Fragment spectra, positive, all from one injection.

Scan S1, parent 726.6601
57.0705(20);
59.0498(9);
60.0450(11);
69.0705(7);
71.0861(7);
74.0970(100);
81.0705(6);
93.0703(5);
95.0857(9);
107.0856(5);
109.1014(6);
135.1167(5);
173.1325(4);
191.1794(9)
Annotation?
Best ion formula, uncertain: C44H88NO6+. Retention time: 12.5 min.
Peak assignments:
  191.1794 = C14H23+
  173.1325 = C13H17+
  135.1167 = C10H15+
  109.1014 = C8H13+
  107.0856 = C8H11+
  95.0857 = C7H11+
  93.0703 = C7H9+
  81.0705 = C6H9+
  71.0861 = C5H11+
  69.0705 = C5H9+
  59.0498 = C3H7O+
  57.0705 = C4H9+

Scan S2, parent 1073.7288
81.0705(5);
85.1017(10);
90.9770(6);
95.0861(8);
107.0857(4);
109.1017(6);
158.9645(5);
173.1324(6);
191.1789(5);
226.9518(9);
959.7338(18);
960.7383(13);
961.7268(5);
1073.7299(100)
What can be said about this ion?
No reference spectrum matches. No formula scored well. Fragments with one fitting formula: 173.1324 C13H17+, 109.1017 C8H13+, 107.0857 C8H11+, 95.0861 C7H11+, 85.1017 C6H13+. Retention time: 12.6 min.

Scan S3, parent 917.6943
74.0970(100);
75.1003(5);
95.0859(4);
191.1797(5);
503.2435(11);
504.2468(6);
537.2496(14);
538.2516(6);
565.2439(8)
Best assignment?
A weak lead: PS 44:2, C50H94NO10P, [M+NH4]+. Retention time: 12.6 min.
Peak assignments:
  191.1797 = C14H23+
  95.0859 = C7H11+
  74.0970 = C4H12N+

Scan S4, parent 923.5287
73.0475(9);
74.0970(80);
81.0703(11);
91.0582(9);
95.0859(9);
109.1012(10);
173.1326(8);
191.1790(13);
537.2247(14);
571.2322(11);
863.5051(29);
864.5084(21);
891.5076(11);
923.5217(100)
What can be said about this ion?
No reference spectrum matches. No formula scored well. Fragments with one fitting formula: 173.1326 C13H17+, 109.1012 C8H13+, 95.0859 C7H11+, 81.0703 C6H9+, 74.0970 C4H12N+. Retention time: 12.6 min.

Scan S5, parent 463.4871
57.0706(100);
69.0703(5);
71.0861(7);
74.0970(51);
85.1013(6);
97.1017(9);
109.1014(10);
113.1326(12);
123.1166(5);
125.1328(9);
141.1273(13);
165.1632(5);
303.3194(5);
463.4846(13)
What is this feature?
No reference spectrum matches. No formula scored well. Fragments with one fitting formula: 141.1273 C9H17O+, 125.1328 C9H17+, 123.1166 C9H15+, 113.1326 C8H17+, 109.1014 C8H13+, 97.1017 C7H13+, 85.1013 C6H13+, 74.0970 C4H12N+, 71.0861 C5H11+. Retention time: 12.6 min.

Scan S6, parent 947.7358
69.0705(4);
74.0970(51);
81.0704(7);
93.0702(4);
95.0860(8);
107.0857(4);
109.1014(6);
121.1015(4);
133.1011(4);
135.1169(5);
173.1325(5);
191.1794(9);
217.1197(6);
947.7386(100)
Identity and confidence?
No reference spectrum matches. No formula scored well. Fragments with one fitting formula: 173.1325 C13H17+, 135.1169 C10H15+, 109.1014 C8H13+, 107.0857 C8H11+, 95.0860 C7H11+, 93.0702 C7H9+, 81.0704 C6H9+, 74.0970 C4H12N+. Retention time: 12.6 min.

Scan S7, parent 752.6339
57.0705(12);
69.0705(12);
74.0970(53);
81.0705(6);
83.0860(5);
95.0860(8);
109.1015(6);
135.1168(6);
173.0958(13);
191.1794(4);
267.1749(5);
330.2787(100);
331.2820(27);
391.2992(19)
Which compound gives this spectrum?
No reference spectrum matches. No formula scored well. Fragments with one fitting formula: 135.1168 C10H15+, 109.1015 C8H13+, 95.0860 C7H11+, 74.0970 C4H12N+, 69.0705 C5H9+. Retention time: 12.6 min.

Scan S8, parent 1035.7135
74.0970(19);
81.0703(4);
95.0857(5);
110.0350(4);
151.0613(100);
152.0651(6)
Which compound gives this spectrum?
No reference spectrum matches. No formula scored well. Fragments with one fitting formula: 151.0613 C6H7N4O+, 95.0857 C7H11+, 74.0970 C4H12N+. Retention time: 12.6 min.

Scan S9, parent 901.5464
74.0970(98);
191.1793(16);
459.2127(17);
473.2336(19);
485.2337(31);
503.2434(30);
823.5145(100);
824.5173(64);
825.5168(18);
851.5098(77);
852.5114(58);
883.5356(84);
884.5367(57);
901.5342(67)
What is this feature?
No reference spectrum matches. No formula scored well. Fragments with one fitting formula: 74.0970 C4H12N+. Retention time: 12.7 min.

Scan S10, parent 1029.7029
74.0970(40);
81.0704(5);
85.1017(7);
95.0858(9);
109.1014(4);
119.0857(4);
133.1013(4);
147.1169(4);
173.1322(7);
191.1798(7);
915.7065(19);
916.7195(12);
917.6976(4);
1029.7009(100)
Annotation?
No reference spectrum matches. No formula scored well. Fragments with one fitting formula: 147.1169 C11H15+, 119.0857 C9H11+, 109.1014 C8H13+, 95.0858 C7H11+, 85.1017 C6H13+, 81.0704 C6H9+, 74.0970 C4H12N+. Retention time: 12.7 min.

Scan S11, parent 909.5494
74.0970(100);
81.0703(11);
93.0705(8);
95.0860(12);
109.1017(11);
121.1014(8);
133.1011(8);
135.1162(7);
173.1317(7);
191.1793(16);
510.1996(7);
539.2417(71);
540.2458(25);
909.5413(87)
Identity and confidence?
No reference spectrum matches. No formula scored well. Fragments with one fitting formula: 109.1017 C8H13+, 95.0860 C7H11+, 81.0703 C6H9+, 74.0970 C4H12N+. Retention time: 12.7 min.

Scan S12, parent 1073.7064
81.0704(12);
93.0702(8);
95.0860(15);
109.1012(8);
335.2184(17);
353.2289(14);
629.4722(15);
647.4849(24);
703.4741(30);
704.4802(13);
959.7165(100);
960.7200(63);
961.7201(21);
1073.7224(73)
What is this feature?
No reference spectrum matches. No formula scored well. Fragments with one fitting formula: 109.1012 C8H13+, 95.0860 C7H11+, 93.0702 C7H9+, 81.0704 C6H9+. Retention time: 12.7 min.

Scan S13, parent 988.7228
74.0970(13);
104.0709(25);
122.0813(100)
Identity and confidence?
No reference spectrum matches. No formula scored well. Fragments with one fitting formula: 122.0813 C4H12NO3+, 104.0709 C4H10NO2+, 74.0970 C4H12N+. Retention time: 12.7 min.

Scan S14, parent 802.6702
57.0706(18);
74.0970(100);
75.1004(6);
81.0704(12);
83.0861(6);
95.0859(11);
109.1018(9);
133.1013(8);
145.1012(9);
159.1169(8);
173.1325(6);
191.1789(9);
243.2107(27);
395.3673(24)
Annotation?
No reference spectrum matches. No formula scored well. Fragments with one fitting formula: 173.1325 C13H17+, 159.1169 C12H15+, 145.1012 C11H13+, 109.1018 C8H13+, 95.0859 C7H11+, 83.0861 C6H11+, 81.0704 C6H9+, 74.0970 C4H12N+. Retention time: 12.7 min.

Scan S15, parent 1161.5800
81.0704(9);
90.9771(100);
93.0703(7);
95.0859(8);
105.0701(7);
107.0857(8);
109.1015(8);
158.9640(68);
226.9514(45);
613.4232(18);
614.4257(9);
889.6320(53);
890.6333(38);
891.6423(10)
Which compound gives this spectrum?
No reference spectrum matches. No formula scored well. Fragments with one fitting formula: 109.1015 C8H13+, 107.0857 C8H11+, 105.0701 C8H9+, 95.0859 C7H11+, 93.0703 C7H9+, 81.0704 C6H9+. Retention time: 12.7 min.

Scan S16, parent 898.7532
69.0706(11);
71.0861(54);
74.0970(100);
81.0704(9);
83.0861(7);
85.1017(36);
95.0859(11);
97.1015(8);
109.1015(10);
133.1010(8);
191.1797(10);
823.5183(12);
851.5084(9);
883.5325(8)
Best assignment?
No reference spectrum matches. No formula scored well. Fragments with one fitting formula: 109.1015 C8H13+, 97.1015 C7H13+, 95.0859 C7H11+, 85.1017 C6H13+, 83.0861 C6H11+, 81.0704 C6H9+, 74.0970 C4H12N+, 71.0861 C5H11+. Retention time: 12.8 min.

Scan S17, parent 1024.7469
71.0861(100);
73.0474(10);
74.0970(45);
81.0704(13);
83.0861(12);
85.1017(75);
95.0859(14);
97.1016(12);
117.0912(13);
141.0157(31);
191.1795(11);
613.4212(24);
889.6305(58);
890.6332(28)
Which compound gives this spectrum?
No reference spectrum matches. No formula scored well. Fragments with one fitting formula: 117.0912 C6H13O2+, 97.1016 C7H13+, 95.0859 C7H11+, 85.1017 C6H13+, 83.0861 C6H11+, 81.0704 C6H9+, 74.0970 C4H12N+, 71.0861 C5H11+. Retention time: 12.8 min.

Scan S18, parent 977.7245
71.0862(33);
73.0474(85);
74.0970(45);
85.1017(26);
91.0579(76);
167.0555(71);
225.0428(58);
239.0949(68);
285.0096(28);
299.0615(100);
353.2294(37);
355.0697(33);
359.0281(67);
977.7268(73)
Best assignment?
Reads as siloxane background ion. Retention time: 12.8 min.

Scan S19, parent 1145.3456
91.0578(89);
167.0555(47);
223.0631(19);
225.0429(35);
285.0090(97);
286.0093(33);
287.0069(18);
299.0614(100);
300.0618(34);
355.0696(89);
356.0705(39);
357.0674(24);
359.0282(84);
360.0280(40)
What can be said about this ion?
Reads as siloxane background ion. Retention time: 12.8 min.

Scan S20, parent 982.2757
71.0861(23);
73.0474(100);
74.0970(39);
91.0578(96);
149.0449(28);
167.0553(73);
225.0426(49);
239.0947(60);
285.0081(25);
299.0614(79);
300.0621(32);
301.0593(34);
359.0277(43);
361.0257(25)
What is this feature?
Reads as siloxane background ion. Retention time: 12.8 min.

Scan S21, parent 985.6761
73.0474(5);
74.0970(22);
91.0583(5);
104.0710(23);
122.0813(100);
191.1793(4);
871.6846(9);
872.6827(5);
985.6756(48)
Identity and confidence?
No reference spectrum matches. No formula scored well. Fragments with one fitting formula: 122.0813 C4H12NO3+, 104.0710 C4H10NO2+, 74.0970 C4H12N+. Retention time: 12.8 min.

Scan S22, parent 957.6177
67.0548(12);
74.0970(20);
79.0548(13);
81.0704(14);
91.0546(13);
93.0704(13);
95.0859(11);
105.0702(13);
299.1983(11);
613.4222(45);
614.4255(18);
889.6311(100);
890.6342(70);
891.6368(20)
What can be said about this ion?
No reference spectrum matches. No formula scored well. Fragments with one fitting formula: 105.0702 C8H9+, 95.0859 C7H11+, 93.0704 C7H9+, 91.0546 C7H7+, 81.0704 C6H9+, 79.0548 C6H7+, 74.0970 C4H12N+. Retention time: 12.8 min.

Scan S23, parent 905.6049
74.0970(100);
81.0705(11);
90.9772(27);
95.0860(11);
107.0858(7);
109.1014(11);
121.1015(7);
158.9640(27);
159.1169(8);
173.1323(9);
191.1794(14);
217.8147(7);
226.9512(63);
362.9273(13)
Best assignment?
Composition C57H86KO6+; not identified further. This ion alone may not settle the call. Some main peaks are unassigned, so the spectrum may be mixed. Retention time: 12.8 min.

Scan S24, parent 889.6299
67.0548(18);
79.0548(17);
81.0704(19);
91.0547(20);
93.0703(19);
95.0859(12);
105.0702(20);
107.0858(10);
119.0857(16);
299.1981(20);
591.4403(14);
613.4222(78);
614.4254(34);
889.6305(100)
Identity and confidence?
Best ion formula, uncertain: C57H86NaO6+. Retention time: 12.8 min.
Peak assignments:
  889.6305 = C57H86NaO6+ precursor
  613.4222 = C39H58NaO4+
  299.1981 = C18H28NaO2+
  119.0857 = C9H11+
  107.0858 = C8H11+
  105.0702 = C8H9+
  95.0859 = C7H11+
  93.0703 = C7H9+
  91.0547 = C7H7+
  81.0704 = C6H9+
  79.0548 = C6H7+
  67.0548 = C5H7+

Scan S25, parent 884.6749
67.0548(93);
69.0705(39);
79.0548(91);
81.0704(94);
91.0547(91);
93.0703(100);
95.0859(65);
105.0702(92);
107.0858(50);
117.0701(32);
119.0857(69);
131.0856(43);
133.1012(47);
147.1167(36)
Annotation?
C57H90NO6+; most likely C57H86O6 as [M+NH4]+. No structure assigned. Class: Glycerolipids. Retention time: 12.8 min.
Peak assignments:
  147.1167 = C11H15+
  131.0856 = C10H11+
  119.0857 = C9H11+
  117.0701 = C9H9+
  107.0858 = C8H11+
  105.0702 = C8H9+
  95.0859 = C7H11+
  93.0703 = C7H9+
  91.0547 = C7H7+
  81.0704 = C6H9+
  79.0548 = C6H7+
  69.0705 = C5H9+
  67.0548 = C5H7+

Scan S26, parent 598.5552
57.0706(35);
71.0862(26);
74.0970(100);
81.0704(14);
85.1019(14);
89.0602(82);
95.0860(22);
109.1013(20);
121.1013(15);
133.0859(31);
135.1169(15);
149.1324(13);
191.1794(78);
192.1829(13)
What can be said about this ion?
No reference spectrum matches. No formula scored well. Fragments with one fitting formula: 149.1324 C11H17+, 135.1169 C10H15+, 109.1013 C8H13+, 95.0860 C7H11+, 89.0602 C4H9O2+, 81.0704 C6H9+, 74.0970 C4H12N+. Often a marker: 89.0602 (polyethylene glycol unit); isomers are possible. Retention time: 12.9 min.

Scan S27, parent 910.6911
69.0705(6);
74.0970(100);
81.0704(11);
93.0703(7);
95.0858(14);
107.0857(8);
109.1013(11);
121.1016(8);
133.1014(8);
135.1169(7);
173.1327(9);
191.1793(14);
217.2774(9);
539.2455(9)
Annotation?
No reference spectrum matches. No formula scored well. Fragments with one fitting formula: 173.1327 C13H17+, 135.1169 C10H15+, 109.1013 C8H13+, 107.0857 C8H11+, 95.0858 C7H11+, 93.0703 C7H9+, 81.0704 C6H9+, 74.0970 C4H12N+. Retention time: 12.9 min.

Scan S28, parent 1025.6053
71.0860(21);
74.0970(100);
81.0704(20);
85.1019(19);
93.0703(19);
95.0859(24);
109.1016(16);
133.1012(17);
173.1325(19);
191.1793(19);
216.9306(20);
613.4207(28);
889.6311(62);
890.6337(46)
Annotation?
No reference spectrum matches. No formula scored well. Fragments with one fitting formula: 173.1325 C13H17+, 109.1016 C8H13+, 95.0859 C7H11+, 93.0703 C7H9+, 81.0704 C6H9+, 74.0970 C4H12N+, 71.0860 C5H11+. Retention time: 12.9 min.

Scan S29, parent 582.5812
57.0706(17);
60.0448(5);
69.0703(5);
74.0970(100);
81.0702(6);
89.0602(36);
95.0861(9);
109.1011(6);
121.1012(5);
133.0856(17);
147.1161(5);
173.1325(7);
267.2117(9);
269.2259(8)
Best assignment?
Best ion formula, uncertain: C37H76NO3+. This spectrum alone may not be enough to confirm it. Retention time: 12.9 min.
Peak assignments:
  173.1325 = C13H17+
  147.1161 = C11H15+
  109.1011 = C8H13+
  95.0861 = C7H11+
  81.0702 = C6H9+
  69.0703 = C5H9+
  57.0706 = C4H9+

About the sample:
Source given for the study: environmental samples
Mass spectrometer: Q Exactive HF
Preparation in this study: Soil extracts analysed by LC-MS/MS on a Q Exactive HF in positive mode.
Material: forest soil
Method: positive mode LC-MS/MS, Q Exactive HF
Setting: forest
Project: Tuebingen Forest Soil Meta-Metabolome
Keywords: Soil, Meta-Metabolome
MassIVE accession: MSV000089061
